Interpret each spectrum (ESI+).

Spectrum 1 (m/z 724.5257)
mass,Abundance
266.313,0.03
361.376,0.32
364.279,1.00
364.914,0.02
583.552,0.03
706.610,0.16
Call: Best ion formula, uncertain: C41H75NO7P+. A better scan would help confirm this. Elutes at 1213 s.

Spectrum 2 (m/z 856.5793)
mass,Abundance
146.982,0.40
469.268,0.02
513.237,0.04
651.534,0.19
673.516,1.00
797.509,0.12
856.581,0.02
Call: A weak lead: PC 40:6, C48H84NO8P, [M+Na]+. Confidence 0.61. Elutes at 1218 s.
Peaks: 146.982: C2H5NaO4P+; 513.237: C27H39NaO6P+; 651.534: C43H71O4+; 797.509: C45H75NaO8P+ loss of C3H9N; 856.581: precursor

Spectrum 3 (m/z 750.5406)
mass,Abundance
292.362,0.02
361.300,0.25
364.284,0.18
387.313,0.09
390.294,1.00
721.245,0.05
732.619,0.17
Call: Best ion formula, uncertain: C43H77NO7P+. A better scan would help confirm this. Elutes at 1227 s.

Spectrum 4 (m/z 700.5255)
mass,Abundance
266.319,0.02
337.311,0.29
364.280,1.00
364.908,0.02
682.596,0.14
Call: Best ion formula, uncertain: C39H75NO7P+. A better scan would help confirm this. Elutes at 1233 s.

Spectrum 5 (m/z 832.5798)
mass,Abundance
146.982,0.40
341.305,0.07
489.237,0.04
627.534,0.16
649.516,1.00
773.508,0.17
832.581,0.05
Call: A weak lead: PC 38:4, C46H84NO8P, [M+Na]+. Confidence 0.50. Elutes at 1243 s.
Peaks: 146.982: C2H5NaO4P+; 341.305: C21H41O3+; 489.237: C25H39NaO6P+; 627.534: C41H71O4+; 773.508: C43H75NaO8P+ loss of C3H9N; 832.581: precursor

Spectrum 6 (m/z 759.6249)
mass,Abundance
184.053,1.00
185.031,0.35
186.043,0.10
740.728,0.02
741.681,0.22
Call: Best ion formula, uncertain: C43H86N2O6P+. What was isolated is the M+2 isotope of that ion. Confidence 0.51. Elutes at 1245 s.

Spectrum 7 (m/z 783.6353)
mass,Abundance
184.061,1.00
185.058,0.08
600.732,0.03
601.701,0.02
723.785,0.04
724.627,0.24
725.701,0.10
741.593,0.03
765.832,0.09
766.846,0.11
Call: A weak lead: SM 40:3;O2, C45H87N2O6P, [M+H]+. A better scan would help confirm this. Confidence 0.69. Elutes at 1245 s.
Peaks: 185.058: C5H14O5P+

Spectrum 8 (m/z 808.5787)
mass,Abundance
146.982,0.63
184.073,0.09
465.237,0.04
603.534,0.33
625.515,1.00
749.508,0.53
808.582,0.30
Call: Best ion formula, uncertain: C44H84NNaO8P+. Class: Glycerophospholipids. Confidence 0.64. Elutes at 1265 s.
Peaks: 146.982: C2H5NaO4P+; 749.508: C41H75NaO8P+ loss of C3H9N; 808.582: precursor

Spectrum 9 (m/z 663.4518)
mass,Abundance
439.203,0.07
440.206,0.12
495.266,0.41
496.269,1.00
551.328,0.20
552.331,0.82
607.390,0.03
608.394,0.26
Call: Likely Tris(2,4-di-tert-butylphenyl)phosphate, CC(C)(C)c1ccc(OP(=O)(Oc2ccc(C(C)(C)C)cc2C(C)(C)C)Oc2ccc(C(C)(C)C)cc2C(C)(C)C)c(C(C)(C)C)c1 (C42H63O4P, [M+H]+). Elutes at 1269 s.

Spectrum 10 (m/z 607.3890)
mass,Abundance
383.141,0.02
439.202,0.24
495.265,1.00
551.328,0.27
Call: Likely formula C38H55O4P ([M+H]+, ion C38H56O4P+). Class: Organic phosphoric acids and derivatives. Confidence 0.88. Elutes at 1273 s.
Peaks: 439.202: C26H32O4P+; 495.265: C30H40O4P+; 551.328: C34H48O4P+ loss of C4H8
Structure candidates for C38H55O4P [M+H]+, most likely first: CC(C)(C)c1ccc(OP(=O)(Oc2ccc(C(C)(C)C)cc2C(C)(C)C)Oc2ccc(C(C)(C)C)cc2C(C)(C)C)cc1 (in silico) 16%; (2-tert-butylphenyl) bis(2,4-ditert-butylphenyl) phosphate, CC(C)(C)c1ccc(OP(=O)(Oc2ccccc2C(C)(C)C)Oc2ccc(C(C)(C)C)cc2C(C)(C)C)c(C(C)(C)C)c1 4%; not listed 80%

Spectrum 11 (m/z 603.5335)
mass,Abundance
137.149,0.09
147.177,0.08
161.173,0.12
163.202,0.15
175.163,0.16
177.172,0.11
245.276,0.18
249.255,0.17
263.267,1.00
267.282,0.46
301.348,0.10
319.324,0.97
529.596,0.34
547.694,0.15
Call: Best ion formula, uncertain: C39H71O4+. A better scan would help confirm this. Elutes at 1277 s.

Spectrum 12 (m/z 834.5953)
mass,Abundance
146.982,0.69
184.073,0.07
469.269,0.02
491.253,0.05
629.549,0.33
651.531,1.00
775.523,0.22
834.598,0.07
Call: Best ion formula, uncertain: C46H86NNaO8P+. Class: Glycerophospholipids. Confidence 0.59. Elutes at 1291 s.
Peaks: 146.982: C2H5NaO4P+; 491.253: C25H41NaO6P+; 775.523: C43H77NaO8P+ loss of C3H9N; 834.598: precursor

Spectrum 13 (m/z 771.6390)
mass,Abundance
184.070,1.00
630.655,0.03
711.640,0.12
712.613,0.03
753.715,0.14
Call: Best ion formula, uncertain: C44H88N2O6P+. A better scan would help confirm this. Elutes at 1294 s.

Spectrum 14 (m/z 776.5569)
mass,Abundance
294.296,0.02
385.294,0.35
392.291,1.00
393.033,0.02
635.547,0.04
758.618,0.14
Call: Best ion formula, uncertain: C45H79NO7P+. Class: Glycerophospholipids. Confidence 0.81. Elutes at 1298 s.
Peaks: 392.291: C20H43NO4P+

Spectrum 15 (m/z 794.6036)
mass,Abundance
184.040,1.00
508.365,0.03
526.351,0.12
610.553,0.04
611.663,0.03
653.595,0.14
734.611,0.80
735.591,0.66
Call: Best ion formula, uncertain: C46H85NO7P+. Confidence 0.64. Elutes at 1298 s.
Peaks: 184.040: C11H6NO2+; 610.553: C41H72NO2+; 735.591: C44H82NO5P+•

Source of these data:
Source: Homo sapiens
Instrument: LTQ Velos ETD
Material: blood plasma
Clinical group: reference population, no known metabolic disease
Method: LC-MS/MS lipidomics positive mode
Dataset: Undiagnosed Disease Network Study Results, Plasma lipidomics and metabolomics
